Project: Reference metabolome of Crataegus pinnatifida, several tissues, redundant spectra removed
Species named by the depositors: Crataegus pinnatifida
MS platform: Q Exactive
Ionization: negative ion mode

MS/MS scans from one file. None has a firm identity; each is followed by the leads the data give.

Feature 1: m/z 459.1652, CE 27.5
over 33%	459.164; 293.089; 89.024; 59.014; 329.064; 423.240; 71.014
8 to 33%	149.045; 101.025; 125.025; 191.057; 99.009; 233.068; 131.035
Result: Ion formula probably C24H27O9-.
Annotated peaks: 59.014 = C2H3O2-; 71.014 = C3H3O2-; 89.024 = C3H5O3-; 99.009 = C4H3O3-; 101.025 = C4H5O3-; 125.025 = C6H5O3-; 131.035 = C5H7O4-; 149.045 = C5H9O5-; 191.057 = C7H11O6-; 233.068 = C9H13O7-; 293.089 = C11H17O9-; 459.164 = C24H27O9- precursor

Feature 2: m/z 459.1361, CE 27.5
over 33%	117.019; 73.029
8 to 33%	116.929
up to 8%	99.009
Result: Ion formula probably C16H27O15-.
Annotated peaks: 73.029 = C3H5O2-; 99.009 = C4H3O3-; 117.019 = C4H5O4-

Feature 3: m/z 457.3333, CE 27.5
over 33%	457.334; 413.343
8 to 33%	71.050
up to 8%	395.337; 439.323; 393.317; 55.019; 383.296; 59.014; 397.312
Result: Ion formula probably C29H45O4-.
Annotated peaks: 55.019 = C3H3O-; 71.050 = C4H7O-; 383.296 = C26H39O2- loss of C3H6O2; 393.317 = C28H41O- loss of CH2O2 + H2O; 413.343 = C28H45O2- loss of CO2; 439.323 = C29H43O3- loss of H2O; 457.334 = C29H45O4- precursor

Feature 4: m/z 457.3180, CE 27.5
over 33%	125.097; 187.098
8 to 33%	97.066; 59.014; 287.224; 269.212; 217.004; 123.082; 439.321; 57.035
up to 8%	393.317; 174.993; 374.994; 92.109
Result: Small ions: 125.097 C8H13O-, 123.082 C8H11O-, 97.066 C6H9O-, 59.014 C2H3O2-, 57.035 C3H5O-. Candidate ion formulas, none certain: C25H45O7-, score 0.28. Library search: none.

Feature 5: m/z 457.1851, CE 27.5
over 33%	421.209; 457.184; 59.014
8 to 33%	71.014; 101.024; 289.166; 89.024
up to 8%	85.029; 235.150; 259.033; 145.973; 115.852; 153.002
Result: Neutral losses: HCl to 421.209. Small ions: 101.024 C4H5O3-, 89.024 C3H5O3-, 85.029 C4H5O2-, 71.014 C3H3O2-, 59.014 C2H3O2-. No confident formula. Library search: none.

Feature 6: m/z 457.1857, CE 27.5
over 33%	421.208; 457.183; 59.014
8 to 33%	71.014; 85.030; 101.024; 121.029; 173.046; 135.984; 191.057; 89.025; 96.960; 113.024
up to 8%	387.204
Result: Small ions: 173.046 C7H9O5-, 113.024 C5H5O3-, 101.024 C4H5O3-, 89.025 C3H5O3-, 85.030 C4H5O2-, 71.014 C3H3O2-, 59.014 C2H3O2-. No confident formula. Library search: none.

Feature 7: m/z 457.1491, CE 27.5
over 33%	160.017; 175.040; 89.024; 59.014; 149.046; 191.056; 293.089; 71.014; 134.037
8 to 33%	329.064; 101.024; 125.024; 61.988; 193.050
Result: Small ions: 149.046 C5H9O5-, 125.024 C6H5O3-, 101.024 C4H5O3-, 89.024 C3H5O3-, 71.014 C3H3O2-, 59.014 C2H3O2-. Often a marker: 89.024 (lactate); isomers are possible. Candidate ion formulas, none certain: C24H25O9-, score 0.47; C17H30O12P-, score 0.18. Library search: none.

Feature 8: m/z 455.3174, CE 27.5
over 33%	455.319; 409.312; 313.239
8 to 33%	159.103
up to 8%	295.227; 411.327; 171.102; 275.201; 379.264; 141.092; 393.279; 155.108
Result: Ion formula probably C29H43O4-.
Annotated peaks: 159.103 = C8H15O3-; 171.102 = C9H15O3-; 295.227 = C18H31O3-; 313.239 = C18H33O4-; 409.312 = C28H41O2- loss of CH2O2; 411.327 = C28H43O2- loss of CO2; 455.319 = C29H43O4- precursor

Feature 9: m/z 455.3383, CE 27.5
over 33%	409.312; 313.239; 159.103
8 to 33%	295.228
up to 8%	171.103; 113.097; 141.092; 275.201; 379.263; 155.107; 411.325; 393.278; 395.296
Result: Small ions: 171.103 C9H15O3-, 159.103 C8H15O3-, 141.092 C8H13O2-, 113.097 C7H13O-. No confident formula. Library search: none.

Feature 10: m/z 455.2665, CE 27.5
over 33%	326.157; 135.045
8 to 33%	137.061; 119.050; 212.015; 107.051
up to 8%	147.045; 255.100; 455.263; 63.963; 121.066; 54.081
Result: Small ions: 121.066 C8H9O-, 107.051 C7H7O-. No confident formula. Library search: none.

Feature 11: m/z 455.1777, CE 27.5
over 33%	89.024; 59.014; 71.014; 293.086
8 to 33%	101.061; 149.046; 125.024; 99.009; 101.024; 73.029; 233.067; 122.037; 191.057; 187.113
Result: Likely formula C16H28O11 ([M+CH3COO]-, ion C18H31O13-).
Annotated peaks: 59.014 = C2H3O2-; 71.014 = C3H3O2-; 73.029 = C3H5O2-; 89.024 = C3H5O3-; 99.009 = C4H3O3-; 101.024 = C4H5O3-; 101.061 = C5H9O2-; 122.037 = C7H6O2-•; 125.024 = C6H5O3-; 149.046 = C5H9O5-; 187.113 = C13H15O-; 191.057 = C7H11O6-; 233.067 = C9H13O7-

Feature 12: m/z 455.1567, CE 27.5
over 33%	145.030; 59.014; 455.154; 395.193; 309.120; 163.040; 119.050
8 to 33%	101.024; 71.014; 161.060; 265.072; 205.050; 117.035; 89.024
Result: Likely formula C21H28O11 ([M-H]-, ion C21H27O11-).
Annotated peaks: 59.014 = C2H3O2-; 71.014 = C3H3O2-; 89.024 = C3H5O3-; 101.024 = C4H5O3-; 117.035 = C8H5O-; 119.050 = C8H7O-; 145.030 = C9H5O2-; 161.060 = C10H9O2-; 163.040 = C9H7O3-; 205.050 = C11H9O4-; 265.072 = C13H13O6-; 309.120 = C12H21O9-; 455.154 = C21H27O11- precursor

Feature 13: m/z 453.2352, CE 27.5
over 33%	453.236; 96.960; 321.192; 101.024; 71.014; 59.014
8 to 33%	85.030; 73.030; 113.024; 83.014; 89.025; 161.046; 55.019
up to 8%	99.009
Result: Likely formula C20H38O11 ([M-H]-, ion C20H37O11-).
Annotated peaks: 55.019 = C3H3O-; 59.014 = C2H3O2-; 71.014 = C3H3O2-; 73.030 = C3H5O2-; 83.014 = C4H3O2-; 85.030 = C4H5O2-; 89.025 = C3H5O3-; 99.009 = C4H3O3-; 101.024 = C4H5O3-; 113.024 = C5H5O3-; 161.046 = C6H9O5-; 321.192 = C15H29O7-; 453.236 = C20H37O11- precursor

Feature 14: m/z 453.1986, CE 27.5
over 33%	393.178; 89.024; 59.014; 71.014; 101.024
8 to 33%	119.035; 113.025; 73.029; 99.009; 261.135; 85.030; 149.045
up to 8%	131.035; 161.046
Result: [M+CH3COO]- of C17H30O10; a weak lead is 3-Hexenylvicianoside, CCC=CCCOC1OC(COC2OCC(O)C(O)C2O)C(O)C(O)C1O or something close to it. Class: Fatty Acyls.
Annotated peaks: 59.014 = C2H3O2-; 71.014 = C3H3O2-; 73.029 = C3H5O2-; 85.030 = C4H5O2-; 89.024 = C3H5O3-; 99.009 = C4H3O3-; 101.024 = C4H5O3-; 113.025 = C5H5O3-; 119.035 = C4H7O4-; 131.035 = C5H7O4-; 149.045 = C5H9O5-; 161.046 = C6H9O5-; 261.135 = C12H21O6-; 393.178 = C17H29O10- loss of C2H4O2

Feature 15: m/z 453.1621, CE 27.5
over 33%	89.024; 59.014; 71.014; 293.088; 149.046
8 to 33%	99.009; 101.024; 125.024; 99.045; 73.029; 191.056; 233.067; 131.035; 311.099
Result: Ion formula probably C18H29O13-.
Chance of each structure for C16H26O11 [M+CH3COO]-: 1-(3-Methyl-2-butenoyl)-6-apiosylglucose, CC(C)=CC(=O)OC1OC(COC2OCC(O)(CO)C2O)C(O)C(O)C1O: 10%; something else: 90%
Annotated peaks: 59.014 = C2H3O2-; 71.014 = C3H3O2-; 73.029 = C3H5O2-; 89.024 = C3H5O3-; 99.009 = C4H3O3-; 99.045 = C5H7O2-; 101.024 = C4H5O3-; 125.024 = C6H5O3-; 131.035 = C5H7O4-; 149.046 = C5H9O5-; 191.056 = C7H11O6-; 233.067 = C9H13O7-; 293.088 = C11H17O9-; 311.099 = C11H19O10-

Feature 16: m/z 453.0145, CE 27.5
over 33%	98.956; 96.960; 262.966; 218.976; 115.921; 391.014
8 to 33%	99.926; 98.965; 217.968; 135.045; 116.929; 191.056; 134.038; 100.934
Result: Reads as inorganic or metal-containing ion.

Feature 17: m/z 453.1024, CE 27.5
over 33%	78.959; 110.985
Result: Ion formula probably C13H26O15P-.
Annotated peaks: 78.959 = O3P-; 110.985 = CH4O4P-

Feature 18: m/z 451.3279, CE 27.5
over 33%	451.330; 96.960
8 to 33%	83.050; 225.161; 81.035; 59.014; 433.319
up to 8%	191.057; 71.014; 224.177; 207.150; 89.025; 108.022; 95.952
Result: Neutral losses: H2O to 433.319. Small ions: 89.025 C3H5O3-, 83.050 C5H7O-, 81.035 C5H5O-, 71.014 C3H3O2-, 59.014 C2H3O2-. No confident formula. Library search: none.

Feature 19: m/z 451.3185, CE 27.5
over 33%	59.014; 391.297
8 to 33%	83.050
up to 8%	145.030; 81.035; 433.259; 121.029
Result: Neutral losses: C2H4O2 to 391.297. Candidate ion formulas, none certain: C23H48O6P-, score 0.68; C25H43N2O5-, score 0.28. Assuming C23H48O6P-: fragments: 391.297 C21H44O4P-, 83.050 C5H7O-, 81.035 C5H5O-, 59.014 C2H3O2-. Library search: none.

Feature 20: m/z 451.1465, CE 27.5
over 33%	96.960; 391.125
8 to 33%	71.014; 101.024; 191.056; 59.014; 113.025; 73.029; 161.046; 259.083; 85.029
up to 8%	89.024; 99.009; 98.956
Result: Ion formula probably C18H27O13-.
Annotated peaks: 59.014 = C2H3O2-; 71.014 = C3H3O2-; 73.029 = C3H5O2-; 85.029 = C4H5O2-; 89.024 = C3H5O3-; 99.009 = C4H3O3-; 101.024 = C4H5O3-; 113.025 = C5H5O3-; 161.046 = C6H9O5-; 191.056 = C7H11O6-; 259.083 = C11H15O7-; 391.125 = C16H23O11- loss of C2H4O2

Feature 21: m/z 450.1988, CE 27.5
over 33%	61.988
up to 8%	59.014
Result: Small ions: 59.014 C2H3O2-. Candidate ion formulas, none certain: C19H32NO11-, score 0.52. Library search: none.

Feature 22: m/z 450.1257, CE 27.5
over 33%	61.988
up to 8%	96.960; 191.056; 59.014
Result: Candidate ion formulas, none certain: C17H24NO13-, score 0.80; C18H28NO8S2-, score 0.17. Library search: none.

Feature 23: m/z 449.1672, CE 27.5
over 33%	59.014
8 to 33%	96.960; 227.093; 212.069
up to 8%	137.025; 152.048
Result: [M+CH3COO]- of C17H26O10; a weak lead is COc1cc(CC(O)CO)cc(OC)c1OC1OC(CO)C(O)C(O)C1O or something close to it.
Chance of each structure for C17H26O10 [M+CH3COO]-: COc1cc(CC(O)CO)cc(OC)c1OC1OC(CO)C(O)C(O)C1O: 57%; something else: 43%
Annotated peaks: 59.014 = C2H3O2-; 137.025 = C7H5O3-; 212.069 = C10H12O5-•; 227.093 = C11H15O5-

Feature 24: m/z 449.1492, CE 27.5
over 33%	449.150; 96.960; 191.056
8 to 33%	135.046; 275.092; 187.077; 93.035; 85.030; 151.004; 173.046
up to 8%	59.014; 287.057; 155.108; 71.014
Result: Small ions: 173.046 C7H9O5-, 155.108 C9H15O2-, 93.035 C6H5O-, 85.030 C4H5O2-, 71.014 C3H3O2-, 59.014 C2H3O2-. Candidate ion formulas, none certain: C20H25N4O6S-, score 0.23. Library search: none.

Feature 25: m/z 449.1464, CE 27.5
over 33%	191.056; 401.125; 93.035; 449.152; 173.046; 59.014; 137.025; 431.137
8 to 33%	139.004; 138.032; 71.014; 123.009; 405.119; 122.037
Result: Neutral losses: H2O to 431.137. Candidate ion formulas, none certain: C23H21N4O6-, score 0.86. Top candidate: [M-H]- of C23H22N4O6. Assuming C23H21N4O6-: fragments: 431.137 C23H19N4O5-, 401.125 C22H17N4O4-, 191.056 C7H11O6-, 173.046 C7H9O5-, 137.025 C7H5O3-, 93.035 C6H5O-, 71.014 C3H3O2-, 59.014 C2H3O2-. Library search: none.

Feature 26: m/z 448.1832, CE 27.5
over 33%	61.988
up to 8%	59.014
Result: Small ions: 59.014 C2H3O2-. Candidate ion formulas, none certain: C19H30NO11-, score 0.33. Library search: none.

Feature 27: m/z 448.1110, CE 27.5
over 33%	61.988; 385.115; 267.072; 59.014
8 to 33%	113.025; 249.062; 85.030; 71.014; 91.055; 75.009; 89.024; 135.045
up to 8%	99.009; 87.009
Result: Small ions: 113.025 C5H5O3-, 99.009 C4H3O3-, 91.055 C7H7-, 89.024 C3H5O3-, 87.009 C3H3O3-, 85.030 C4H5O2-, 75.009 C2H3O3-, 71.014 C3H3O2-, 59.014 C2H3O2-. Often a marker: 113.025 (hexuronic acid or hexose fragment); isomers are possible. No confident formula. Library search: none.

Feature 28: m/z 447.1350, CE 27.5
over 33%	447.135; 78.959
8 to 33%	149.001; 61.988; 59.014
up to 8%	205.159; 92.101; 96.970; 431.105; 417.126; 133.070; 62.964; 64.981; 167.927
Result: Ion formula probably C19H29O8P2-.
Annotated peaks: 59.014 = C2H3O2-; 78.959 = O3P-; 96.970 = H2O4P-; 149.001 = C4H6O4P-; 205.159 = C14H21O-; 447.135 = C19H29O8P2- precursor

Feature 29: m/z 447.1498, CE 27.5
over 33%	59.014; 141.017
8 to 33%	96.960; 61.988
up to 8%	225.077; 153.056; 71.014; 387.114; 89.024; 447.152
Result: Ion formula probably C19H27O12-.
Chance of each structure for C19H28O12 [M-H]-: COC(=O)C1=COC(OC2OC(CO)C(O)C(O)C2O)C2C1C(O)CC2(C)OC(C)=O: 16%; something else: 84%
Annotated peaks: 59.014 = C2H3O2-; 71.014 = C3H3O2-; 153.056 = C8H9O3-; 225.077 = C11H13O5-; 447.152 = C19H27O12- precursor
